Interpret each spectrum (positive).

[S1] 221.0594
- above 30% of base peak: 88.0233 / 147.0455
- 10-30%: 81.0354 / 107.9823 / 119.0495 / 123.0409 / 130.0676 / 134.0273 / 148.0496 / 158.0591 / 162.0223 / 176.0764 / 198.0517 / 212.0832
No annotation. Observed at 3.6 min.

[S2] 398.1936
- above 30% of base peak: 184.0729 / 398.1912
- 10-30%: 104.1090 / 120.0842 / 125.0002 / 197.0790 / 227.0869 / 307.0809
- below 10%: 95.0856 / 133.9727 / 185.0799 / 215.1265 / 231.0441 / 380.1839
Fragments with one fitting formula: 95.0856 C7H11+. Observed at 3.6 min.

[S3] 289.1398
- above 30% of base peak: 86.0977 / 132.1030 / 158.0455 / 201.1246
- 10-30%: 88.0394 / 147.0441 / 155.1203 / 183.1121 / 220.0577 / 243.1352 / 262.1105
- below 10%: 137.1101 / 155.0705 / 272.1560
Mass differences fit CH2O2 to 243.1352. Fragments with one fitting formula: 132.1030 C6H14NO2+, 88.0394 C3H6NO2+, 86.0977 C5H12N+. Possible markers: 86.0977 (leucine or isoleucine immonium). Observed at 3.6 min.

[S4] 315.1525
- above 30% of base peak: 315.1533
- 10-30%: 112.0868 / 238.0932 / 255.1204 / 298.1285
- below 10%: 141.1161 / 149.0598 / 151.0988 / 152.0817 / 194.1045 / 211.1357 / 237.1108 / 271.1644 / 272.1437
Tentative composition C12H24N2NaO6+. This ion alone may not settle the call. Observed at 3.6 min.
Peak formulas, by exact mass: 149.0598: C9H9O2+; 194.1045: C7H16NO5+; 255.1204: C11H20NaO5+ (loss of CH4N2O); 271.1644: C11H24N2NaO4+ (loss of CO2); 298.1285: C12H21NNaO6+ (loss of NH3); 315.1533: precursor

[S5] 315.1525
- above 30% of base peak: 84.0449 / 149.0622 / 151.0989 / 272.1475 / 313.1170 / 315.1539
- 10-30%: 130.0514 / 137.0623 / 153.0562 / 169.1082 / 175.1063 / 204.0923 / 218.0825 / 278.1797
Mass differences fit HNCO to 272.1475. Fragments with one fitting formula: 130.0514 C5H8NO3+, 84.0449 C4H6NO+. Possible markers: 84.0449 (glutamate or glutamine fragment). Observed at 3.7 min.

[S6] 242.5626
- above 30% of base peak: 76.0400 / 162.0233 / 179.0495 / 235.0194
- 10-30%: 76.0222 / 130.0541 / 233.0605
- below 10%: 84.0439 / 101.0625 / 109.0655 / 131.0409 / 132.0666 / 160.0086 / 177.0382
No confident match or formula. Observed at 3.7 min.

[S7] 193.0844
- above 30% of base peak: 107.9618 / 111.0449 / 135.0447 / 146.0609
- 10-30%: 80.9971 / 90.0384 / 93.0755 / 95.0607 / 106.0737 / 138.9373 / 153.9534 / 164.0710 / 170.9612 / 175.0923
Likely inorganic or metal-containing ion. This scan alone may not settle the call. Observed at 3.7 min.

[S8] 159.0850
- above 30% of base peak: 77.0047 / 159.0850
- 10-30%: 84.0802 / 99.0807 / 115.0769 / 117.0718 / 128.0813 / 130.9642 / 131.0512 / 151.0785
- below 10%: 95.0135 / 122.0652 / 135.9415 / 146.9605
Unassigned. Observed at 3.7 min.

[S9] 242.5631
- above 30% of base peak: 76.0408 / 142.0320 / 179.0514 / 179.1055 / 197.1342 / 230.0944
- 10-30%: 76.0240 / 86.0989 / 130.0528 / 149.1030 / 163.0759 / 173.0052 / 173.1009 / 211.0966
Unassigned. Observed at 3.7 min.

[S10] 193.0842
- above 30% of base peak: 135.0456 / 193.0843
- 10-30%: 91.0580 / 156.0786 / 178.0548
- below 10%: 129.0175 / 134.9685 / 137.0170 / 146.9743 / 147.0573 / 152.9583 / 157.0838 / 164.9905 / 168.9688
Likely inorganic or metal-containing ion. This scan alone may not settle the call. Observed at 3.7 min.

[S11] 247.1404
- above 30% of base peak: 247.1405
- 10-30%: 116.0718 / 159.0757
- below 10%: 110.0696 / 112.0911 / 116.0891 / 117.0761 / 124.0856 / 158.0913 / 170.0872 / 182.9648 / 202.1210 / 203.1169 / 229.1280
Mass differences fit CH3NO to 202.1210. Fragments with one fitting formula: 116.0718 C5H10NO2+. Observed at 3.7 min.

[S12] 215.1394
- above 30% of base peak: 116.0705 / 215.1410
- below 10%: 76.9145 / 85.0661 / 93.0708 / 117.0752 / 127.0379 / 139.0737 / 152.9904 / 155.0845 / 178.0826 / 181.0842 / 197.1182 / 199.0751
Tentative composition C10H19N2O3+. This scan alone may not settle the call. Observed at 3.7 min.
Candidates for C10H18N2O3 [M+H]+, with the chance of each: Valylproline, CC(C)C(N)C(=O)N1CCCC1C(=O)O: 0.13; other: 0.87
Peak formulas, by exact mass: 85.0661: C5H9O+; 93.0708: C7H9+; 116.0705: C5H10NO2+ (loss of C5H9NO); 215.1410: precursor

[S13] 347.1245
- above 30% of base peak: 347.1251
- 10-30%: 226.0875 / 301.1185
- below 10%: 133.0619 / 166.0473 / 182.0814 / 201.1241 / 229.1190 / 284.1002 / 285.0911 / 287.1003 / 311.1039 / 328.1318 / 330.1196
Tentative composition C17H19N2O6+. Observed at 3.8 min.

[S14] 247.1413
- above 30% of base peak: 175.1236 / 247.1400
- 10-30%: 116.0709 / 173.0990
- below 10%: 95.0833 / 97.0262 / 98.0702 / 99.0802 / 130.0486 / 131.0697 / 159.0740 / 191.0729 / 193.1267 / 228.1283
Fragments with one fitting formula: 116.0709 C5H10NO2+. Observed at 3.8 min.

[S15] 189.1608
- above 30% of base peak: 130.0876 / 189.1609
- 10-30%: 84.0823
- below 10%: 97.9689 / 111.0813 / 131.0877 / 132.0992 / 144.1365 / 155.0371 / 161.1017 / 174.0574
Mass differences fit C3H9N to 130.0876. Fragments with one fitting formula: 130.0876 C6H12NO2+. Observed at 3.8 min.

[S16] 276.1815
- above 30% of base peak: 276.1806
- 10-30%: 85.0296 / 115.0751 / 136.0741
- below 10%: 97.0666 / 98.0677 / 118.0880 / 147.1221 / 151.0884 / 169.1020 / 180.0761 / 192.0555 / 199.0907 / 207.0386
Fragments with one fitting formula: 85.0296 C4H5O2+. Ranked ion formulas (unconfirmed): C13H26NO5+ (33% of fragment height). Observed at 3.8 min.

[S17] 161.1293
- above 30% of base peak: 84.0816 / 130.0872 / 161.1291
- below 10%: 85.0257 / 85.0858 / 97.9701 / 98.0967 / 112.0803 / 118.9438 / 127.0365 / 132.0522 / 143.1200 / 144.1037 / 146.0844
Mass differences fit CH5N to 130.0872. Ranked ion formulas (unconfirmed): C7H17N2O2+ (45% of fragment height). Top candidate: [M+H]+ of C7H16N2O2. Under C7H17N2O2+: assigned ions: 144.1037 C7H14NO2+, 130.0872 C6H12NO2+, 98.0967 C6H12N+, 84.0816 C5H10N+. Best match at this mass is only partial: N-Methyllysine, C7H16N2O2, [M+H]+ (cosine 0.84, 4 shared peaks). Observed at 3.8 min.

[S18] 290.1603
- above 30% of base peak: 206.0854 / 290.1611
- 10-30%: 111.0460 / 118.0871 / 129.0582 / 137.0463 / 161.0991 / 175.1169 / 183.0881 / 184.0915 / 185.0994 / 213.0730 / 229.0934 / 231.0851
The ion is C13H24NO6+. This scan alone may not settle the call. Observed at 3.8 min.

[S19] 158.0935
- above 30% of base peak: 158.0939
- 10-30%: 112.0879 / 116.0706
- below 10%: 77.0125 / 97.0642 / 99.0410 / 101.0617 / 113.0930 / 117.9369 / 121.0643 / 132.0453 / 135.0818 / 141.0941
Mass differences fit CH2O2 to 112.0879. Fragments with one fitting formula: 116.0706 C5H10NO2+. Observed at 3.9 min.

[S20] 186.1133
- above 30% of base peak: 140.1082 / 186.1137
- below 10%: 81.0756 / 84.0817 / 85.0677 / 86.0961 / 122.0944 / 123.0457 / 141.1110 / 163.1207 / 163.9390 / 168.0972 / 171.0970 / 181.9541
Ion C9H16NO3+, likely [M+H]+ of C9H15NO3; structure open. Observed at 3.9 min.
Peak formulas, by exact mass: 84.0817: C5H10N+; 86.0961: C5H12N+; 123.0457: C7H7O2+ (loss of C2H9NO); 140.1082: C8H14NO+ (loss of CH2O2); 186.1137: precursor

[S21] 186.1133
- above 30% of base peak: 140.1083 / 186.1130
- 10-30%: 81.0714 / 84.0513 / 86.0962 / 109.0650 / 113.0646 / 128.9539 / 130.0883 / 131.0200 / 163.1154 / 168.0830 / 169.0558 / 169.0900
Tentative composition C9H16NO3+. Observed at 3.9 min.

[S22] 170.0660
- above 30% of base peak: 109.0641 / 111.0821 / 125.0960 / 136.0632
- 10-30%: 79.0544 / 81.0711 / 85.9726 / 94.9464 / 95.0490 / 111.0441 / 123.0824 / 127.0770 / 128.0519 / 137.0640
Fragments with one fitting formula: 81.0711 C6H9+. Observed at 3.9 min.

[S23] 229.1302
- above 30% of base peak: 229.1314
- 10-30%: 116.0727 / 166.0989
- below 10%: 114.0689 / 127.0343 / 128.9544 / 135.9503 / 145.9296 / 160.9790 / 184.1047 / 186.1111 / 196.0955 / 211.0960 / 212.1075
Tentative composition C9H17N4O3+. Observed at 3.9 min.

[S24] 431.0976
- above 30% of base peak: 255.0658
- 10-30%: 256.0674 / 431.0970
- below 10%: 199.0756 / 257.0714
Tentatively daidzein-7-o-glucuronide, O=C(O)C1OC(Oc2ccc3c(=O)c(-c4ccc(O)cc4)coc3c2)C(O)C(O)C1O or a related isomer (C21H18O10, [M+H]+). Observed at 4.0 min.
Candidates for C21H18O10 [M+H]+, with the chance of each: daidzein-7-o-glucuronide, O=C(O)C1OC(Oc2ccc3c(=O)c(-c4ccc(O)cc4)coc3c2)C(O)C(O)C1O: 0.45; Daidzein 4'-O-glucuronide, O=C(O)C1OC(Oc2ccc(-c3coc4cc(O)ccc4c3=O)cc2)C(O)C(O)C1O: 0.06; other: 0.49
Peak formulas, by exact mass: 255.0658: C15H11O4+; 431.0970: precursor

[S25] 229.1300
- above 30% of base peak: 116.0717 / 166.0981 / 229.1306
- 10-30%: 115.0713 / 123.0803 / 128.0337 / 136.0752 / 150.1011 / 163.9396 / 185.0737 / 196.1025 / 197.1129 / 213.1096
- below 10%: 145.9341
Tentative composition C9H17N4O3+. This scan alone may not settle the call. Observed at 4.0 min.

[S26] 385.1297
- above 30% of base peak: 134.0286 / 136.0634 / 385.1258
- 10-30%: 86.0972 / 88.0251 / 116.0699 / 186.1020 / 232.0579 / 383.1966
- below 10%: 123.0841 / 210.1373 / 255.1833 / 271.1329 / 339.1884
[M+H]+ of C14H20N6O5S; best candidate, uncertain: S-adenosylhomocysteine, Nc1ncnc2c1ncn2C1OC(CSCCC(N)C(=O)O)C(O)C1O. Observed at 4.0 min.
Candidates for C14H20N6O5S [M+H]+, with the chance of each: S-adenosylhomocysteine, Nc1ncnc2c1ncn2C1OC(CSCCC(N)C(=O)O)C(O)C1O: 0.56; Nc1ncnc2c1ncn2C1OC(C(S)CCC(N)C(=O)O)C(O)C1O: 0.04; other: 0.40
Peak formulas, by exact mass: 86.0972: C5H12N+; 134.0286: C4H8NO2S+; 136.0634: C5H6N5+; 271.1329: C13H15N6O+

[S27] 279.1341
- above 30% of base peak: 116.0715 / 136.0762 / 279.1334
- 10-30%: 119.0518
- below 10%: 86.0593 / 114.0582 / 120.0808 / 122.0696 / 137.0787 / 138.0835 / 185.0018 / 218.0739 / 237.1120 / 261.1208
Tentatively tyrosyl-proline, NC(Cc1ccc(O)cc1)C(=O)N1CCCC1C(=O)O or a related isomer (C14H18N2O4, [M+H]+). Class: Carboxylic acids and derivatives. This scan alone may not settle the call. Observed at 4.0 min.
Candidates for C14H18N2O4 [M+H]+, with the chance of each: tyrosyl-proline, NC(Cc1ccc(O)cc1)C(=O)N1CCCC1C(=O)O: 0.36; other: 0.64
Peak formulas, by exact mass: 116.0715: C5H10NO2+; 136.0762: C8H10NO+; 279.1334: precursor

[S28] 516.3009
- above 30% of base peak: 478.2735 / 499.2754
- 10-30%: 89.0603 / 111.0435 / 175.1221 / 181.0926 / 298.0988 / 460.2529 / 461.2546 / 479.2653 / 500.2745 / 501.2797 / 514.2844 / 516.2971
Tentative composition C26H46NO7S+. This scan alone may not settle the call. Observed at 4.0 min.
Candidates for C26H45NO7S [M+H]+, with the chance of each: taurohyocholic acid, CC(CCC(=O)NCCS(=O)(=O)O)C1CCC2C3C(O)C(O)C4CC(O)CCC4(C)C3CCC12C: 0.15; CC(CCC(=O)NCCS(=O)(=O)O)C1CCC2C3(O)CCC4CC(O)CCC4(C)C3CC(O)C12C: 0.09; CC(CCC(=O)NCCS(=O)(=O)O)C1CCC2C3C(O)CC4CC(O)CCC4(C)C3(O)CCC12C: 0.03; other: 0.73
Peak formulas, by exact mass: 181.0926: C10H15NS+•; 298.0988: C10H20NO7S+; 499.2754: C26H43O7S+ (loss of NH3); 516.2971: precursor

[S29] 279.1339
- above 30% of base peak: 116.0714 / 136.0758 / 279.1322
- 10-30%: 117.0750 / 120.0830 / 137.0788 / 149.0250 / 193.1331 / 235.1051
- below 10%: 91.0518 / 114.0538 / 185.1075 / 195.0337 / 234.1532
Likely tyrosyl-proline, NC(Cc1ccc(O)cc1)C(=O)N1CCCC1C(=O)O or a close isomer (C14H18N2O4, [M+H]+). Observed at 4.0 min.
Candidates for C14H18N2O4 [M+H]+, with the chance of each: tyrosyl-proline, NC(Cc1ccc(O)cc1)C(=O)N1CCCC1C(=O)O: 0.45; other: 0.55
Peak formulas, by exact mass: 116.0714: C5H10NO2+; 136.0758: C8H10NO+; 149.0250: C8H5O3+; 185.1075: C12H13N2+ (loss of C2H6O4); 279.1322: precursor

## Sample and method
Species: Mus musculus
Mass spectrometer: maXis 4G
Study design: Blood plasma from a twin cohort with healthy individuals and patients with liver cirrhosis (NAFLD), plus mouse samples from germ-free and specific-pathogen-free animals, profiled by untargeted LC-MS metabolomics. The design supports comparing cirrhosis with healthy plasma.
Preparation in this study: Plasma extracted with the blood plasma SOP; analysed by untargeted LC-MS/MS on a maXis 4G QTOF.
Group: germ-free mouse
Data set: Nobel twin study blood plasma
